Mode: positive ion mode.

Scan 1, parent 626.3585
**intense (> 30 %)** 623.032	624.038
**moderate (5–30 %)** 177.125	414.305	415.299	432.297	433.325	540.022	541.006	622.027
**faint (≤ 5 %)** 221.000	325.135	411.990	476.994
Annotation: Tentative composition C32H52NO11+. This scan alone may not settle the call. Some main peaks are unassigned, so the spectrum may be mixed. tR 3.2 min.

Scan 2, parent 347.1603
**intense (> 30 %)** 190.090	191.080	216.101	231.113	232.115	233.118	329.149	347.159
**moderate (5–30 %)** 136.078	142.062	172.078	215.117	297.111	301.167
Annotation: Tentative composition C18H23N2O5+. Estimated probability 0.53. tR 3.2 min.
Peaks: 191.080 C10H11N2O2+; 215.117 C13H15N2O+; 216.101 C13H14NO2+; 231.113 C13H15N2O2+; 232.115 C10H18NO5+; 233.118 C14H17O3+; 329.149 C18H21N2O4+; 347.159 C18H23N2O5+ (precursor)

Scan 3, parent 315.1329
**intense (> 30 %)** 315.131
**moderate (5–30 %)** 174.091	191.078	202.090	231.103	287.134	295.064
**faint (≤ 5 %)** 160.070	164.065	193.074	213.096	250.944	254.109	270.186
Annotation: Formula: undetermined. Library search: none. tR 3.4 min.

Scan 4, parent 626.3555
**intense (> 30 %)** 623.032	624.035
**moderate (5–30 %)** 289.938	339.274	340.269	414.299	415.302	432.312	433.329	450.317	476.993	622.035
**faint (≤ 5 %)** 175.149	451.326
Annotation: The ion is C32H52NO11+. This scan alone may not settle the call. Some main peaks are unassigned, so the spectrum may be mixed. tR 3.5 min.

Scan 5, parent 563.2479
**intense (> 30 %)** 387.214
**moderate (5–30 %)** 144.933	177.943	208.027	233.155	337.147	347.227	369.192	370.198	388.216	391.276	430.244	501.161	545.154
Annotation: Tentative composition C27H40NaO11+. This scan alone may not settle the call. Estimated probability 0.71. tR 3.5 min.
Peaks: 369.192 C19H29O7+

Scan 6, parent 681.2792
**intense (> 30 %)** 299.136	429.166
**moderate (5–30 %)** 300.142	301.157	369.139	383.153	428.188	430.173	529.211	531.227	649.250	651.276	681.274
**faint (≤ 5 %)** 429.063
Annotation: Mass differences fit CH4O to 649.250. Formula: undetermined. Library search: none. tR 3.5 min.

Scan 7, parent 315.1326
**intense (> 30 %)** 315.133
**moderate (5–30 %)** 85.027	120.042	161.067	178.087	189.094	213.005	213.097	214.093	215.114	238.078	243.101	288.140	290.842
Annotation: Formula: undetermined. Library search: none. tR 3.5 min.

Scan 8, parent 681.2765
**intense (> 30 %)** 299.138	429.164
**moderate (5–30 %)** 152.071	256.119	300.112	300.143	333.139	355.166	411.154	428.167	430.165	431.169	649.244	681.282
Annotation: Mass differences fit CH4O to 649.244. Formula: undetermined. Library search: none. tR 3.6 min.

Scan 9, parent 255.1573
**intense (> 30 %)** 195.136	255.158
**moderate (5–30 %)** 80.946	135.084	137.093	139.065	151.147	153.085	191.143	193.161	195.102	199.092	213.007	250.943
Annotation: Tentative composition C12H24NaO4+. Estimated probability 0.55. tR 3.7 min.
Peaks: 137.093 C7H14NaO+; 151.147 C11H19+; 199.092 C8H16NaO4+; 255.158 C12H24NaO4+ (precursor)

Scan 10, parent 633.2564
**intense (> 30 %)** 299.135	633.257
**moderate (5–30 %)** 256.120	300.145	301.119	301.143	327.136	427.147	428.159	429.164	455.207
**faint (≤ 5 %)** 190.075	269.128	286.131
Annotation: Tentative composition C33H37N4O9+. This spectrum alone may not be enough to confirm it. Estimated probability 0.70. tR 3.7 min.
Peaks: 286.131 C19H16N3+; 300.145 C14H22NO6+; 633.257 C33H37N4O9+ (precursor)

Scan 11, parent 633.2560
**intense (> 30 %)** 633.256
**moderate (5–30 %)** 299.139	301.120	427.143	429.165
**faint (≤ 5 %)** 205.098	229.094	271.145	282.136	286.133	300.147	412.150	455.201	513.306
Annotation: Tentative composition C33H37N4O9+. This spectrum alone may not be enough to confirm it. Estimated probability 0.67. tR 3.7 min.
Peaks: 205.098 C11H13N2O2+; 286.133 C19H16N3+; 300.147 C20H18N3+; 633.256 C33H37N4O9+ (precursor)

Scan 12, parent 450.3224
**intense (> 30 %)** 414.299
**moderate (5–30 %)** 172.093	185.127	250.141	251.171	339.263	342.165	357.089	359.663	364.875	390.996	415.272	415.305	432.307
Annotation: Likely formula C26H43NO5 ([M+H]+, ion C26H44NO5+). Estimated probability 0.95. tR 3.7 min.
Chance of each structure for C26H43NO5 [M+H]+: glycodeoxycholic acid, CC(CCC(=O)NCC(=O)O)C1CCC2C3CCC4CC(O)CCC4(C)C3CC(O)C12C 0.30; Glycohyodeoxycholic acid, CC(CCC(=O)NCC(=O)O)C1CCC2C3CC(O)C4CC(O)CCC4(C)C3CCC12C 0.05; none of these 0.65
Peaks: 250.141 C14H20NO3+; 414.299 C26H40NO3+; 432.307 C26H42NO4+

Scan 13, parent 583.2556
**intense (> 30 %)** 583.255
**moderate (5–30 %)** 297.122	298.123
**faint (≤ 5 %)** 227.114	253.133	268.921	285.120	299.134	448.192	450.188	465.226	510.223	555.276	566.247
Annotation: Likely formula C33H34N4O6 ([M+H]+, ion C33H35N4O6+). Estimated probability 0.70. tR 3.7 min.
Chance of each structure for C33H34N4O6 [M+H]+: C=CC1=C(C)C(=O)NC1=Cc1[nH]c(Cc2[nH]c3c(c2CCC(=O)O)C(C)C2=C(C=C)C(=O)NC2=C3)c(CCC(=O)O)c1C 0.15; COc1cn2c(c(Cc3c4n(cc(OC)c3=O)-c3c(ccnc3CC(C)C)C4O)c1=O)C(=O)c1ccnc(CC(C)C)c1-2 (in silico) 0.03; none of these 0.82
Peaks: 253.133 C16H17N2O+; 297.122 C17H17N2O3+; 299.134 C12H19N4O5+; 448.192 C30H26NO3+; 450.188 C26H28NO6+; 510.223 C32H32NO5+; 583.255 C33H35N4O6+ (precursor)

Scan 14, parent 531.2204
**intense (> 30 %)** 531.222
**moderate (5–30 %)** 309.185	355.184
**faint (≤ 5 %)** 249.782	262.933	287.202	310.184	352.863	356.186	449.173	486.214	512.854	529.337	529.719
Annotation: Tentative composition C26H36NaO10+. This scan alone may not settle the call. Estimated probability 0.88. tR 3.8 min.
Peaks: 309.185 C21H25O2+; 355.184 C20H28NaO4+; 449.173 C21H30NaO9+; 531.222 C26H36NaO10+ (precursor)

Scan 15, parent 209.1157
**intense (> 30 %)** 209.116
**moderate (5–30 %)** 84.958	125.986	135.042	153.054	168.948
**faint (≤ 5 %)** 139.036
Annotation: The ion is C12H17O3+. This scan alone may not settle the call. tR 3.8 min.

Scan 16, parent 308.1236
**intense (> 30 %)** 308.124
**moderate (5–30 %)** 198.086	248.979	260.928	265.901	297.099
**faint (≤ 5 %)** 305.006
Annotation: Tentative composition C17H19NNaO3+. This ion alone may not settle the call. tR 3.9 min.

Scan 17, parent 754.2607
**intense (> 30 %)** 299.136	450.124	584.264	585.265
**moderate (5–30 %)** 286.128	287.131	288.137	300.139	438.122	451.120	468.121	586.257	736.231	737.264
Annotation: Formula: undetermined. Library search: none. tR 3.9 min.

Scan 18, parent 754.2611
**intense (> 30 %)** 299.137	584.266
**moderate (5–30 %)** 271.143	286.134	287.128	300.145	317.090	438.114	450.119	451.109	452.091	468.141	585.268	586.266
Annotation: Formula: undetermined. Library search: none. tR 3.9 min.

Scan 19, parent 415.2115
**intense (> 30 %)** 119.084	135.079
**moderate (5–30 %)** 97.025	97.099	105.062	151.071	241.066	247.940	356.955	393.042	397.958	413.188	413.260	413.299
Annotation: Tentative composition C24H31O6+. Estimated probability 0.85. tR 4.0 min.
Chance of each structure for C24H30O6 [M+H]+: Dimethyldibenzylidene sorbitol, Cc1ccc(C2OC3COC(c4ccc(C)c(C)c4)OC3C(C(O)CO)O2)cc1C 0.13; CCc1ccc(C2OC3COC(c4ccc(CC)cc4)OC3C(C(O)CO)O2)cc1 0.09; none of these 0.78
Peaks: 119.084 C9H11+; 135.079 C9H11O+

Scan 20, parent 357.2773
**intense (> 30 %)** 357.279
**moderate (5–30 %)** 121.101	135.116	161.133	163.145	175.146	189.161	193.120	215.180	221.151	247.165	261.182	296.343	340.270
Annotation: Tentative composition C24H37O2+. Estimated probability 0.88. tR 4.1 min.
Peaks: 121.101 C9H13+; 135.116 C10H15+; 161.133 C12H17+; 175.146 C13H19+; 189.161 C14H21+; 193.120 C12H17O2+; 215.180 C16H23+; 221.151 C14H21O2+; 247.165 C16H23O2+; 261.182 C17H25O2+; 357.279 C24H37O2+ (precursor)

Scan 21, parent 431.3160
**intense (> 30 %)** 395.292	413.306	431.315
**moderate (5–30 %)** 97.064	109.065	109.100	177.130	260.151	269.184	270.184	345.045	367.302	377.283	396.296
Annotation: The ion is C27H43O4+. tR 4.4 min.

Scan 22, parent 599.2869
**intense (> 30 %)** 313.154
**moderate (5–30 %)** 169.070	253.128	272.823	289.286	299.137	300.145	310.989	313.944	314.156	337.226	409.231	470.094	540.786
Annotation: Likely formula C34H38N4O6 ([M+H]+, ion C34H39N4O6+). This scan alone may not settle the call. Estimated probability 0.85. tR 4.7 min.
Chance of each structure for C34H38N4O6 [M+H]+: C=CC1=C(C)C(=O)NC1=Cc1[nH]c(C(C)c2[nH]c(C=C3NC(=O)C(C)=C3C=C)c(C)c2CCC(=O)O)c(CCC(=O)O)c1C 0.06; C=CC1=C(C)C(=Cc2[nH]c(Cc3[nH]c(C=C4NC(=O)C(C)=C4C=C)c(C)c3CCC(=O)O)c(CCC(=O)OC)c2C)NC1=O 0.04; C=CC1=C(C)C(=Cc2[nH]c(Cc3[nH]c(C=C4NC(=O)C(C)=C4C=C)c(C)c3CCC(=O)OC)c(CCC(=O)O)c2C)NC1=O 0.04; C=CC1=C(C)C(=O)NC1=Cc1[nH]c(Cc2[nH]c(C=C3NC(=O)C(C)=C3C=C)c(C)c2CCC(=O)OC)c(CCC(=O)O)c1C 0.03; none of these 0.83
Peaks: 253.128 C11H17N4O3+; 300.145 C14H22NO6+; 337.226 C22H29N2O+

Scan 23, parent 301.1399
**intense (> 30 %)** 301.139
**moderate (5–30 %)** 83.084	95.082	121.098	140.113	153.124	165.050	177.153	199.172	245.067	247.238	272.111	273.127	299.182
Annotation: Tentative composition C16H22NaO4+. This scan alone may not settle the call. tR 4.7 min.

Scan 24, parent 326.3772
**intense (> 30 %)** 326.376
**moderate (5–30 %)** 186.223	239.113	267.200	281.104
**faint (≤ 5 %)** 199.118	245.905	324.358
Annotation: Tentative composition C22H48N+. tR 4.9 min.

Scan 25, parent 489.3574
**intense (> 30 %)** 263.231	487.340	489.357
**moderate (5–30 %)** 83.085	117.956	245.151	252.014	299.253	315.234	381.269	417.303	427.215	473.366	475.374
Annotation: Tentative composition C28H50NaO5+. This ion alone may not settle the call. tR 5.1 min.

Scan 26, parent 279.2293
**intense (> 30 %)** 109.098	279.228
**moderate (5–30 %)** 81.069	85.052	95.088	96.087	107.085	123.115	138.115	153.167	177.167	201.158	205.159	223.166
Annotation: The ion is C18H31O2+. This scan alone may not settle the call. tR 5.1 min.

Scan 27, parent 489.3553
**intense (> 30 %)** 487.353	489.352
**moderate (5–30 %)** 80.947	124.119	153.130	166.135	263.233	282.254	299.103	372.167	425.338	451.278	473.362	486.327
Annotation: Tentative composition C30H49O5+. This scan alone may not settle the call. tR 5.1 min.

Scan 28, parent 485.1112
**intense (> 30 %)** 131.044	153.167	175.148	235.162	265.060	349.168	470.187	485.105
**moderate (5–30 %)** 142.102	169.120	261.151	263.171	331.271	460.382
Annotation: Tentative composition C23H21F3N2NaO3S+. This ion alone may not settle the call. tR 5.1 min.

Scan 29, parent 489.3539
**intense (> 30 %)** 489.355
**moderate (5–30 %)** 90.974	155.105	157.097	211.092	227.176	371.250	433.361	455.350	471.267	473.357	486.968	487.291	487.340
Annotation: Tentative composition C30H49O5+. This scan alone may not settle the call. tR 5.1 min.

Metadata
Organism or sample type: Homo sapiens
Instrument: maXis
Dataset: DrugMetabolism
